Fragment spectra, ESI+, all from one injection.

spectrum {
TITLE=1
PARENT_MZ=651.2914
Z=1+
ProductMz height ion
325.274 999 C20H37O3+
326.277 131
155.011 106 C3H8O5P+
291.003 38
229.047 36
173.021 31
211.037 27
461.267 25
247.058 24
}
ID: Best ion formula, uncertain: C26H53O14P2+. (p = 0.62). Elutes at 448 s.
Chance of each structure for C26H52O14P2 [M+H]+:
  0.15 CCCCCCCC=CCCCCCCCC(=O)OCC(O)COP(=O)(O)OCC(O)COP(=O)(O)OCC(O)CO (in silico)
  0.85 other

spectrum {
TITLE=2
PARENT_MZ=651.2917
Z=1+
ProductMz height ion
325.274 999 C20H37O3+
326.277 161
155.011 125 C3H8O5P+
291.003 43 C6H13O9P2+
229.047 35
173.021 31
211.037 27
461.266 27
247.058 23
121.101 21
}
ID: Best ion formula, uncertain: C26H53O14P2+. (p = 0.62). Elutes at 464 s.
Chance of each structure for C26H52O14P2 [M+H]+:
  0.15 CCCCCCCC=CCCCCCCCC(=O)OCC(O)COP(=O)(O)OCC(O)COP(=O)(O)OCC(O)CO (in silico)
  0.85 other

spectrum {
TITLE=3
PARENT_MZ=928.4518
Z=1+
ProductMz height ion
335.074 999 C9H20O11P+
327.290 636 C20H39O3+
261.037 324 C6H14O9P+
173.021 222 C3H10O6P+
397.295 85 C23H41O5+
155.010 69 C3H8O5P+
328.293 61
551.297 55 C26H48O10P+
415.306 52 C23H43O6+
336.078 37
109.029 36
407.257 30
253.253 24
163.060 23
317.064 23
127.039 20
}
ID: Best ion formula, uncertain: C38H75NO22P+. (p = 0.68). Elutes at 427 s.
Chance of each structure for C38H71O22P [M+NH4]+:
  0.48 LPIM2(17:0/0:0), CCCCCCCCCCCCCCCCC(=O)OCC(O)COP(=O)(O)OC1C(OC2OC(CO)C(O)C(O)C2O)C(O)C(O)C(O)C1OC1OC(CO)C(O)C(O)C1O
  0.52 other

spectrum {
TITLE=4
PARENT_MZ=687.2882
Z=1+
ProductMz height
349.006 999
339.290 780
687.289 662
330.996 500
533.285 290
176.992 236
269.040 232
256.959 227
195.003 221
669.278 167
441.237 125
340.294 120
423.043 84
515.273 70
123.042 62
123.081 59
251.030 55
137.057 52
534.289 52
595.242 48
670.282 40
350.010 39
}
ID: Losses from the precursor: H2O to 669.278. Fragments with one fitting formula: 123.081 C8H11O+. Elutes at 470 s.

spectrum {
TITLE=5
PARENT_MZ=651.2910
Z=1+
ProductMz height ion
325.274 999 C20H37O3+
326.277 129
155.010 114 C3H8O5P+
291.003 36
229.047 31
173.021 31
211.037 28
247.058 26
461.266 24
}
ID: Best ion formula, uncertain: C26H53O14P2+. (p = 0.62). Elutes at 458 s.
Chance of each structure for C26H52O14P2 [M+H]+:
  0.15 CCCCCCCC=CCCCCCCCC(=O)OCC(O)COP(=O)(O)OCC(O)COP(=O)(O)OCC(O)CO (in silico)
  0.85 other

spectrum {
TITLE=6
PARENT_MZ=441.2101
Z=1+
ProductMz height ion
123.042 999 C5H8NaO2+
137.057 459 C6H10NaO2+
441.210 358 C20H34NaO9+ (precursor)
237.110 307 C11H18NaO4+
251.126 266 C12H20NaO4+
311.147 238 C14H24NaO6+
181.084 238 C8H14NaO3+
193.084 194 C9H14NaO3+
197.079 189 C8H14NaO4+
179.068 183 C8H12NaO3+
253.105 158 C11H18NaO5+
121.062 130 C6H10NaO+
401.303 111
123.081 110 C8H11O+
209.079 110 C9H14NaO4+
195.099 99 C9H16NaO3+
177.089 94 C9H14NaO2+
223.094 93 C10H16NaO4+
235.131 88 C12H20NaO3+
165.053 80 C7H10NaO3+
109.101 80 C8H13+
267.121 76 C12H20NaO5+
}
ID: Ion C20H34NaO9+, likely [M+Na]+ of C20H34O9; structure open. (p = 0.86). Elutes at 494 s.

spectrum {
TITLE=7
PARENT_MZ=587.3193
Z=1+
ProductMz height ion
327.290 999 C20H39O3+
155.010 200 C3H8O5P+
328.293 113
317.063 24
}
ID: A weak lead: LPI 17:0, C26H51O12P, [M+H]+. (p = 0.60). Elutes at 454 s.

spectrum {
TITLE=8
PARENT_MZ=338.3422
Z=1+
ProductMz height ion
338.342 999 C22H44NO+ (precursor)
303.305 749 C22H39+ (loss of H2O + NH3)
209.079 744
321.315 650 C22H41O+ (loss of NH3)
109.101 584 C8H13+
149.133 480 C11H17+
111.117 449 C8H15+
135.117 436 C10H15+
123.081 387 C8H11O+
121.101 383 C9H13+
123.117 381 C9H15+
111.080 339 C7H11O+
137.057 305
163.148 274 C12H19+
177.164 256 C13H21+
137.133 252 C10H17+
114.091 246 C6H12NO+
151.148 236 C11H19+
128.107 232 C7H14NO+
297.131 217
265.105 215
125.096 210 C8H13O+
}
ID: A weak lead: FA 22:1 amide, C22H43NO, [M+H]+. (p = 0.58). Elutes at 492 s.

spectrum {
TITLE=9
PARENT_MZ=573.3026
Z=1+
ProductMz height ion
313.274 999 C19H37O3+
155.010 228 C3H8O5P+
314.277 133
109.101 27
}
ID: Likely the lipid LPI 16:0 (C25H49O12P, [M+H]+). (p = 0.89). Elutes at 440 s.

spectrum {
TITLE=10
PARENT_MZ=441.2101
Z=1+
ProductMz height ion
123.042 999 C5H8NaO2+
137.057 632 C6H10NaO2+
237.110 466 C11H18NaO4+
441.210 399 C20H34NaO9+ (precursor)
251.126 376 C12H20NaO4+
181.084 369 C8H14NaO3+
311.147 300 C14H24NaO6+
109.101 206 C8H13+
193.084 203 C9H14NaO3+
253.105 197 C11H18NaO5+
123.080 188 C8H11O+
209.078 187 C9H14NaO4+
197.078 173 C8H14NaO4+
195.099 171 C9H16NaO3+
121.062 160 C6H10NaO+
179.068 134 C8H12NaO3+
165.052 126 C7H10NaO3+
123.117 117 C9H15+
295.152 115 C14H24NaO5+
353.194 105 C17H30NaO6+ (loss of C3H4O3)
177.089 104 C9H14NaO2+
267.120 98 C12H20NaO5+
}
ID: Ion C20H34NaO9+, likely [M+Na]+ of C20H34O9; structure open. (p = 0.85). Elutes at 501 s.

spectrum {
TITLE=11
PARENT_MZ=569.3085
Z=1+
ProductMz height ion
155.011 999 C3H8O5P+
327.290 923 C20H39O3+
328.293 125
109.101 107 C8H13+
123.117 55 C9H15+
317.064 52 C9H18O10P+
123.080 52 C8H11O+
111.117 45 C8H15+
137.133 43 C10H17+
123.042 40
109.029 37
415.305 36
113.060 31
235.242 29
397.296 27
243.027 24
137.057 22
151.148 21
}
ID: A weak lead: LPI 17:0, C26H51O12P, [M+H-H2O]+. (p = 0.61). Elutes at 450 s.

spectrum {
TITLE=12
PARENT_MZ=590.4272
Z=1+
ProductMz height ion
133.086 999
291.232 713 C19H31O2+
247.206 300 C17H27O+
165.091 277 C10H13O2+
177.112 245
121.065 175 C8H9O+
209.117 130 C12H17O3+
147.081 92 C10H11O+
273.221 77 C19H29O+
131.071 74 C6H11O3+
447.259 73 C22H39O9+
335.258 64
191.107 56 C12H15O2+
123.081 56 C8H11O+
211.133 52 C12H19O3+
573.402 52 C31H57O9+ (loss of NH3)
292.235 51
175.097 43 C8H15O4+
221.138 43
149.096 41 C10H13O+
167.107 36
289.254 36
}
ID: [M+NH4]+ of C31H56O9; a weak lead is CCCCCCCCCc1ccc(OCCOCCOCCOCCOCCOCCOCCOCCO)cc1 or something close to it. (p = 0.52). Elutes at 460 s.
Chance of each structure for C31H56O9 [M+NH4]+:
  0.32 CCCCCCCCCc1ccc(OCCOCCOCCOCCOCCOCCOCCOCCO)cc1
  0.06 CCCCCCC(C)(C)c1ccc(OCCOCCOCCOCCOCCOCCOCCOCCO)cc1
  0.04 CCC(C)CCC(CC)c1ccc(OCCOCCOCCOCCOCCOCCOCCOCCO)cc1
  0.04 CCCCC(CCCC)c1ccc(OCCOCCOCCOCCOCCOCCOCCOCCO)cc1
  0.03 CCCCCC(C)(CC)c1ccc(OCCOCCOCCOCCOCCOCCOCCOCCO)cc1
  0.51 other

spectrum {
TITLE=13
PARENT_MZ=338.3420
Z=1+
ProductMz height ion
338.342 999 C22H44NO+ (precursor)
303.305 594 C22H39+ (loss of H2O + NH3)
321.316 568 C22H41O+ (loss of NH3)
209.079 567
135.117 420 C10H15+
109.101 406 C8H13+
121.101 373 C9H13+
149.133 365 C11H17+
111.117 349 C8H15+
114.092 242 C6H12NO+
123.117 195 C9H15+
107.086 180 C8H11+
137.057 176
177.164 174 C13H21+
123.081 173 C8H11O+
125.096 170 C8H13O+
128.107 166 C7H14NO+
123.042 164
163.148 164 C12H19+
111.081 160 C7H11O+
297.131 135
191.180 134
}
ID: A weak lead: FA 22:1 amide, C22H43NO, [M+H]+. (p = 0.59). Elutes at 497 s.

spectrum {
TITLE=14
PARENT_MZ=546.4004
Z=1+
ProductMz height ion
133.086 999
291.232 619 C19H31O2+
165.091 391 C10H13O2+
247.206 333 C17H27O+
177.112 286
121.065 244 C8H9O+
209.117 236 C12H17O3+
403.233 210 C20H35O8+
123.081 126 C8H11O+
335.257 85
147.081 81 C10H11O+
113.060 68 C6H9O2+
131.071 66 C6H11O3+
529.373 60 C29H53O8+ (loss of NH3)
315.180 54 C16H27O6+
273.222 51 C19H29O+
123.117 50 C9H15+
101.060 50 C5H9O2+
123.042 49
121.101 47 C9H13+
111.080 47 C7H11O+
163.112 45 C11H15O+
}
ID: [M+NH4]+ of C29H52O8; a weak lead is CCCCCCCCCc1ccc(OCCOCCOCCOCCOCCOCCOCCO)cc1 or something close to it. (p = 0.51). Elutes at 460 s.
Chance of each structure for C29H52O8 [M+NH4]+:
  0.21 CCCCCCCCCc1ccc(OCCOCCOCCOCCOCCOCCOCCO)cc1
  0.17 CCCCCCC(C)(C)c1ccc(OCCOCCOCCOCCOCCOCCOCCO)cc1
  0.62 other

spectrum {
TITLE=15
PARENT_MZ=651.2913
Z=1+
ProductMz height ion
325.274 999 C20H37O3+
326.277 132
155.011 122 C3H8O5P+
291.003 38
229.047 37
173.021 34
211.037 27
461.267 26
247.058 23
234.977 20
}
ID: Best ion formula, uncertain: C26H53O14P2+. (p = 0.62). Elutes at 442 s.
Chance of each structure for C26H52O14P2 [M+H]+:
  0.15 CCCCCCCC=CCCCCCCCC(=O)OCC(O)COP(=O)(O)OCC(O)COP(=O)(O)OCC(O)CO (in silico)
  0.85 other

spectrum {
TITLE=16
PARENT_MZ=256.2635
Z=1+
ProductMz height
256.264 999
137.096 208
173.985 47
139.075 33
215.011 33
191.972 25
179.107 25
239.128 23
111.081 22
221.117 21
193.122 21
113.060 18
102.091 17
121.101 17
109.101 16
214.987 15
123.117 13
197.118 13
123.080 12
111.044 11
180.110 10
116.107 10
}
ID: Ranked ion formulas (unconfirmed): C16H34NO+ 0.14. Fragments with one fitting formula: 102.091 C5H12NO+. Elutes at 486 s.

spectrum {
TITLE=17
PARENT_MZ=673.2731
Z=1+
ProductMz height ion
349.006 999
325.274 797 C20H37O3+
673.273 543 C26H52NaO14P2+ (precursor)
330.996 476
519.270 280
269.040 273
176.992 263 C3H7NaO5P+
256.959 256 C3H8NaO8P2+
195.003 243 C3H9NaO6P+
427.223 142 C20H37NaO6P+
655.263 126 C26H50NaO13P2+ (loss of H2O)
326.277 95
501.259 81
423.043 79
251.029 79 C6H13NaO7P+
123.042 67 C5H8NaO2+
123.080 58 C8H11O+
581.227 56
350.010 41
113.060 38
121.101 32
563.214 31
}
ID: Best ion formula, uncertain: C26H52NaO14P2+. (p = 0.65). Elutes at 448 s.

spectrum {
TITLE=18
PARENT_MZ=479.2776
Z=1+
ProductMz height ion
325.274 999 C20H37O3+
155.011 323 C3H8O5P+
326.277 157
461.266 96 C23H42O7P+ (loss of H2O)
251.237 96 C17H31O+
121.101 77 C9H13+
123.081 77 C8H11O+
135.117 64 C10H15+
115.075 62 C6H11O2+
109.101 58 C8H13+
233.226 51 C17H29+
113.060 50 C6H9O2+
111.081 49 C7H11O+
101.060 44 C5H9O2+
169.086 44 C9H13O3+
137.000 40 C3H6O4P+
123.117 37
149.133 36
141.091 32
211.037 30
137.096 29
107.086 25
}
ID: A weak lead: LPG 17:1, C23H45O9P, [M+H-H2O]+. (p = 0.56). Elutes at 454 s.

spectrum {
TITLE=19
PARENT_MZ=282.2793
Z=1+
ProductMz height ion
282.279 999 C18H36NO+ (precursor)
247.242 606 C18H31+ (loss of H2O + NH3)
265.253 390 C18H33O+ (loss of NH3)
135.117 336 C10H15+
121.101 290 C9H13+
149.133 260 C11H17+
109.101 253 C8H13+
111.117 209 C8H15+
114.091 205 C6H12NO+
163.148 174
128.107 171 C7H14NO+
123.117 147 C9H15+
111.081 126 C7H11O+
123.081 123 C8H11O+
191.180 111
125.096 105 C8H13O+
100.076 99 C5H10NO+
177.164 99
107.086 91 C8H11+
142.123 79 C8H16NO+
139.112 76 C9H15O+
137.133 66 C10H17+
}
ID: A weak lead: FA 18:1 amide, C18H35NO, [M+H]+. (p = 0.52). Elutes at 498 s.

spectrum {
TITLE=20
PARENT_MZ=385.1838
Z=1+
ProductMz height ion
255.121 999 C11H20NaO5+
123.042 658 C5H8NaO2+
385.184 581 C17H30NaO8+ (precursor)
137.057 415 C6H10NaO2+
183.063 265 C7H12NaO4+
197.079 233 C8H14NaO4+
181.084 220 C8H14NaO3+
125.021 149 C4H6NaO3+
311.147 143 C14H24NaO6+ (loss of C3H6O2)
121.063 122 C6H10NaO+
195.099 120 C9H16NaO3+
237.110 109 C11H18NaO4+
138.065 106
179.068 98 C8H12NaO3+
179.104 94 C9H16NaO2+
123.080 90 C8H11O+
225.073 72 C9H14NaO5+
253.105 71 C11H18NaO5+
109.101 69 C8H13+
223.094 68 C10H16NaO4+
256.124 57
297.131 57 C13H22NaO6+ (loss of C4H8O2)
}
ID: Best ion formula, uncertain: C17H30NaO8+. (p = 0.60). Elutes at 500 s.

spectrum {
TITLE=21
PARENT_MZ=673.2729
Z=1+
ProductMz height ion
349.006 999
325.274 759 C20H37O3+
673.273 550 C26H52NaO14P2+ (precursor)
330.996 439
195.003 256 C3H9NaO6P+
269.040 247
256.959 245 C3H8NaO8P2+
519.270 228
176.993 207 C3H7NaO5P+
655.262 165 C26H50NaO13P2+ (loss of H2O)
427.222 130 C20H37NaO6P+
326.277 113
581.226 64
423.042 63 C9H22NaO13P2+
501.261 63
251.030 61 C6H13NaO7P+
123.081 44 C8H11O+
123.042 42 C5H8NaO2+
520.273 42
137.057 41 C6H10NaO2+
113.060 39
350.010 37
}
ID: Best ion formula, uncertain: C26H52NaO14P2+. (p = 0.65). Elutes at 443 s.

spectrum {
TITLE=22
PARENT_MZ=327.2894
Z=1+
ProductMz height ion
327.290 999 C20H39O3+ (precursor)
109.101 169 C8H13+
123.081 125 C8H11O+
123.117 87 C9H15+
137.057 75
197.079 74
123.042 70
113.060 70 C6H9O2+
111.117 61 C8H15+
121.101 60 C9H13+
111.080 56 C7H11O+
137.133 43 C10H17+
137.096 41 C9H13O+
101.060 40 C5H9O2+
115.076 39 C6H11O2+
107.086 37 C8H11+
125.021 36
155.107 36 C9H15O2+
125.060 35 C7H9O2+
271.263 34 C17H35O2+ (loss of C3H4O)
125.096 33 C8H13O+
161.132 32 C12H17+
}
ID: Best ion formula, uncertain: C20H39O3+. (p = 0.59). Elutes at 443 s.

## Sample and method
Organism or sample type: Streptomyces sp.
Instrument: Q Exactive
Time: 14 days
Method: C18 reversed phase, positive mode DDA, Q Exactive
Material: culture extract
Medium: ISP-2 agar
Extract: methanol
Study: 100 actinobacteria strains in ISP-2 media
